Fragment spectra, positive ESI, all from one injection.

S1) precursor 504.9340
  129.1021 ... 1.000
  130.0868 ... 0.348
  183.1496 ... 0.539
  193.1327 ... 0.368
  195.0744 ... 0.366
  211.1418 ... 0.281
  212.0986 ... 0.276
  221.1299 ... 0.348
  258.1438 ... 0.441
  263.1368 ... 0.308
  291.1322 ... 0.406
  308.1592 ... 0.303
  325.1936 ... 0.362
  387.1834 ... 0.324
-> Not annotated. Observed at 2.4 min.

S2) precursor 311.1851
  111.0439 ... 0.102 [C6H7O2+]
  123.0772 ... 0.065
  125.0579 ... 0.110
  137.0943 ... 0.095
  153.0575 ... 0.108
  154.0576 ... 0.100
  177.0452 ... 0.097
  181.0498 ... 0.071 [C9H9O4+]
  181.1229 ... 0.207 [C11H17O2+]
  191.1062 ... 0.309 [C12H15O2+]
  209.1164 ... 1.000 [C12H17O3+]
  237.1098 ... 0.322
  243.0514 ... 0.074
  272.1516 ... 0.067
-> Best ion formula, uncertain: C17H27O5+. (p = 0.80). Observed at 4.4 min.

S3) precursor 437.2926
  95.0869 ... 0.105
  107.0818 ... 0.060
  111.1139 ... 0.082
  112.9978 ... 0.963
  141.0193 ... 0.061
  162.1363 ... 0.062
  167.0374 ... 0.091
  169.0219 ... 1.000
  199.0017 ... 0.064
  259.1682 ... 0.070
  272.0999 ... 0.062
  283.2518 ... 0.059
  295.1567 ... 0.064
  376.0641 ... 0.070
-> Low-mass fragments fit 95.0869 C7H11+. Observed at 8.4 min.

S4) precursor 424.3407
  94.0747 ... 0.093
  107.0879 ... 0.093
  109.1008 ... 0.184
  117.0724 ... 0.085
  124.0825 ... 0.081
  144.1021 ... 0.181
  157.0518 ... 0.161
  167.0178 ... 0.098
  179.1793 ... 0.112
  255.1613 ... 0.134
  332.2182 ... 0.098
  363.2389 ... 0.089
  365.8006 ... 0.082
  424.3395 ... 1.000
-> Best ion formula, uncertain: C25H46NO4+. Observed at 6.3 min.

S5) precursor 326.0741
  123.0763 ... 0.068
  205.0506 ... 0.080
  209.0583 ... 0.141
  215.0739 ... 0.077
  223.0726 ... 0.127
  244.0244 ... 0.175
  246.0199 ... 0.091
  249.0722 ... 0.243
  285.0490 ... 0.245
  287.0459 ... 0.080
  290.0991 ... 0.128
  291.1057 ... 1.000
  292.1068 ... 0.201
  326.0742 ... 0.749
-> Mass differences fit HCl to 290.0991. Observed at 3.1 min.

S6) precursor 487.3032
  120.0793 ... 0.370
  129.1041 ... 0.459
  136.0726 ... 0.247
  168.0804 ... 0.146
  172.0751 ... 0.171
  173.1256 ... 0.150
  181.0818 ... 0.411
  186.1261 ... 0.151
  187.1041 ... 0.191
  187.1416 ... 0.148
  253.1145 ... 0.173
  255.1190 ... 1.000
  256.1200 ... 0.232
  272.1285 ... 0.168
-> No annotation. Observed at 2.5 min.

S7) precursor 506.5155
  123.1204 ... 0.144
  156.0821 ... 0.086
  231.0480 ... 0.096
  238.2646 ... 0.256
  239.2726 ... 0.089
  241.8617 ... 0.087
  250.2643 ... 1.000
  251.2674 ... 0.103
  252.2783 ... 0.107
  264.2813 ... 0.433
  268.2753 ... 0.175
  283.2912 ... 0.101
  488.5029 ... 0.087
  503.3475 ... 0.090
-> Low-mass fragments fit 156.0821 C11H10N+. Observed at 12.6 min.

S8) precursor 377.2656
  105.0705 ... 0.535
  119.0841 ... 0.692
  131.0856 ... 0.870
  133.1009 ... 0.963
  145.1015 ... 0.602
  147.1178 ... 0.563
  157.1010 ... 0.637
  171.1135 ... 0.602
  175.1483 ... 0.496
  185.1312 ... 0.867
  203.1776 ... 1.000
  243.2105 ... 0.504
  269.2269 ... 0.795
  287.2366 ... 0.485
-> Low-mass fragments fit 157.1010 C12H13+, 147.1178 C11H15+, 145.1015 C11H13+, 131.0856 C10H11+, 105.0705 C8H9+. Observed at 7.7 min.

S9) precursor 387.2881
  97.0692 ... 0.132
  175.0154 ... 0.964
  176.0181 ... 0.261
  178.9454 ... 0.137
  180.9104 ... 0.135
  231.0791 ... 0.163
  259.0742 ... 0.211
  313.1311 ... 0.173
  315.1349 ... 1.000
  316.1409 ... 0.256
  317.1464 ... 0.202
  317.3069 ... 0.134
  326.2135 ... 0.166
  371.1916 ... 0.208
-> Best ion formula, uncertain: C25H39O3+. May be an in-source fragment. Much of the strong signal is not assigned to this ion. Observed at 5.8 min.

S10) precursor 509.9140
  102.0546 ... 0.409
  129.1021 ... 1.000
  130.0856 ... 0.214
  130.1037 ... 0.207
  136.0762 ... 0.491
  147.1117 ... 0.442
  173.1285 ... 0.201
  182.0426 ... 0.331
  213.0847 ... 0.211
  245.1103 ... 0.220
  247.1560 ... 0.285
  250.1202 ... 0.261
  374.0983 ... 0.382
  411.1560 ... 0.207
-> Low-mass fragments fit 147.1117 C6H15N2O2+, 102.0546 C4H8NO2+. Observed at 2.3 min.

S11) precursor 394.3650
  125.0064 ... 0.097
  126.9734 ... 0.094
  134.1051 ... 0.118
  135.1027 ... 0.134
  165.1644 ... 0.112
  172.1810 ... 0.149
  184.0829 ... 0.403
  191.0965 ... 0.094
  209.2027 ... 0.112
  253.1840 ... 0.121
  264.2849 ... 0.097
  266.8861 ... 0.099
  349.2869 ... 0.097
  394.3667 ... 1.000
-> Low-mass fragments fit 172.1810 C9H22N3+, 165.1644 C12H21+. Observed at 12.9 min.

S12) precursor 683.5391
  109.1027 ... 0.047 [C8H13+]
  155.1066 ... 0.169 [C9H15O2+]
  173.1155 ... 0.044
  184.0740 ... 0.090
  242.1969 ... 0.046
  342.3080 ... 0.050
  351.2405 ... 0.049 [C17H35O7+]
  353.2662 ... 1.000
  354.2301 ... 0.057
  354.2667 ... 0.166
  404.2906 ... 0.050
  495.4023 ... 0.204 [C28H56NaO5+]
  496.4059 ... 0.122
  497.4102 ... 0.051
-> Best ion formula, uncertain: C38H76NaO8+. The call may need more than this one scan. (p = 0.75). Observed at 8.1 min.

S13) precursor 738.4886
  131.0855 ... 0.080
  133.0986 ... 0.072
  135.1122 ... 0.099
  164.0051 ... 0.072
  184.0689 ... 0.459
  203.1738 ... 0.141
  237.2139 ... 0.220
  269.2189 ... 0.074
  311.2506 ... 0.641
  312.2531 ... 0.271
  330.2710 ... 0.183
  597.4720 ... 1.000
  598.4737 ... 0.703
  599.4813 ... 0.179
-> Mass differences fit C2H8NO4P to 597.4720. Low-mass fragments fit 135.1122 C5H15N2O2+, 131.0855 C10H11+. Observed at 11.3 min.

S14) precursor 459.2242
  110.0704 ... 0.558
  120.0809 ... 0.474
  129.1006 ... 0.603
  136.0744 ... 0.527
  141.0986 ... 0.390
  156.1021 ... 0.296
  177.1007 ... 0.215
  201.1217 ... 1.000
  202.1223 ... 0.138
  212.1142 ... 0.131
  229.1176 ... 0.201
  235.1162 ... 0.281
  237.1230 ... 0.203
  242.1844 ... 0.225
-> Low-mass fragments fit 120.0809 C8H10N+. Possible markers: 120.0809 (phenylalanine immonium). Observed at 2.9 min.

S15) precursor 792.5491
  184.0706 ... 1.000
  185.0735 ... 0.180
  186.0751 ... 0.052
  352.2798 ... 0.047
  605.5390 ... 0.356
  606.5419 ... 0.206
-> The ion is C45H79NO8P+. A better scan would help confirm this. Observed at 10.1 min.

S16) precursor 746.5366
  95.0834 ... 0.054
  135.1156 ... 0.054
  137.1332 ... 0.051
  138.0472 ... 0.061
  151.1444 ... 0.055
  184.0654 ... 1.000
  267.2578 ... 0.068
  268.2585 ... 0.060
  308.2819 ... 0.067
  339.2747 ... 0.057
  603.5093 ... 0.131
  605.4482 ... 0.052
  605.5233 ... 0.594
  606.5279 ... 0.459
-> Mass differences fit C2H8NO4P to 605.5233. Low-mass fragments fit 137.1332 C10H17+. Observed at 9.6 min.

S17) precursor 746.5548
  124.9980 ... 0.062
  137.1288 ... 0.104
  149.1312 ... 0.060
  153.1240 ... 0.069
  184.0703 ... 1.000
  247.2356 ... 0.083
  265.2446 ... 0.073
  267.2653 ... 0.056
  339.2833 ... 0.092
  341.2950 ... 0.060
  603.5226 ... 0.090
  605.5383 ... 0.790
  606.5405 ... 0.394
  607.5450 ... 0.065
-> Mass differences fit C2H8NO4P to 605.5383. Observed at 9.6 min.

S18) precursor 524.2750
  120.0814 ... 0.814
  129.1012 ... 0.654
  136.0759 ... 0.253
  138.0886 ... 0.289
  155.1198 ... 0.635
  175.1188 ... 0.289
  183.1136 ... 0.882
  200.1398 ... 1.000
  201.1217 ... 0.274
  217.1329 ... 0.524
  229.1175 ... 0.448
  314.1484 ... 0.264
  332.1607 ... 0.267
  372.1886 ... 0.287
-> Low-mass fragments fit 120.0814 C8H10N+. Possible markers: 120.0814 (phenylalanine immonium). Observed at 2.6 min.

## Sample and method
Sample origin: Homo sapiens
MS platform: maXis
Run details: method: organic extract, maXis; material: gastrointestinal mucosal biopsy or stool
Study: Human dataset
